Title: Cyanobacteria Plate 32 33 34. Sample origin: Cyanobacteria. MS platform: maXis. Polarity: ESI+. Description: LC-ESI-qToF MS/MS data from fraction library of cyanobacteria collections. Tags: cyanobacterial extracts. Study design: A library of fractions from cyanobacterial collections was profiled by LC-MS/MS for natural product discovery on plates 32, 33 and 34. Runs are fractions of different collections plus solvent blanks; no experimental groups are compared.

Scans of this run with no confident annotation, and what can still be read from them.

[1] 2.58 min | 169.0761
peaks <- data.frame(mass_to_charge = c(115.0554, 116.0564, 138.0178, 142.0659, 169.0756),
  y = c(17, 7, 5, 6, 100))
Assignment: The ion is C11H9N2+. A better scan would help confirm this.

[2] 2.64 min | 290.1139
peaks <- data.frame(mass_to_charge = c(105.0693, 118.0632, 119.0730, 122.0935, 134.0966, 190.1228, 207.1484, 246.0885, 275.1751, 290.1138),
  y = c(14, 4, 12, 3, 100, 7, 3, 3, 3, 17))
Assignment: Formula candidates: C14H16N3O4+ 0.86. If right, neutral C14H15N3O4, [M+H]+. Assuming C14H16N3O4+: fragment formulas: 190.1228 C12H16NO+, 134.0966 C9H12N+, 105.0693 C8H9+.

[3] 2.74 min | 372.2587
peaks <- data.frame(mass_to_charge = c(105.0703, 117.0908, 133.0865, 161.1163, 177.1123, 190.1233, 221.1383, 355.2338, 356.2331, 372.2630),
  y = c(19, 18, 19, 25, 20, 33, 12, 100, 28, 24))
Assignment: By mass alone: 133.0865 C6H13O3+, 105.0703 C8H9+.

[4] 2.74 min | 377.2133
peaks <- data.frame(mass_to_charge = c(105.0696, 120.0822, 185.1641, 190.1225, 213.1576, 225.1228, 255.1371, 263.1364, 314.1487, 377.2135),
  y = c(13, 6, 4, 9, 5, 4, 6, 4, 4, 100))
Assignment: By mass alone: 105.0696 C8H9+.

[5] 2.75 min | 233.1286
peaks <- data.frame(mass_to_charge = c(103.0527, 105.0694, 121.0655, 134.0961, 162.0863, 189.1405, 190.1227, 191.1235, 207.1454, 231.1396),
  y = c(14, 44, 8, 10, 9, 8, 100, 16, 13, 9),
  ion = c(NA, "C8H9+", "C8H9O+", "C9H12N+", NA, NA, "C12H16NO+", NA, NA, NA))
Assignment: Tentative composition C13H17N2O2+. The call may need more than this one scan.

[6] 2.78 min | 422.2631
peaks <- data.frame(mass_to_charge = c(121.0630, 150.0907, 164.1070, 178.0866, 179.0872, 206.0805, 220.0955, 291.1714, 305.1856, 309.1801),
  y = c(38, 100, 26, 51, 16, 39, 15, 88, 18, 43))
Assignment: Unknown.

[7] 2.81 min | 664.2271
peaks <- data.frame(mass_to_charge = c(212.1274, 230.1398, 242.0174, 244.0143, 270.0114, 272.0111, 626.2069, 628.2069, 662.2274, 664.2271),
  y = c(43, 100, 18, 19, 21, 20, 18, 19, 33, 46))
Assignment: Mass differences fit 2 H2O to 628.2069.

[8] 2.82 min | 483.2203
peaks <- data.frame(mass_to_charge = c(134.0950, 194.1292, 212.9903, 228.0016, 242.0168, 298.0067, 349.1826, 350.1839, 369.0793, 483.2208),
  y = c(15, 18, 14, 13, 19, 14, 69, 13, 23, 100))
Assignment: Unknown.
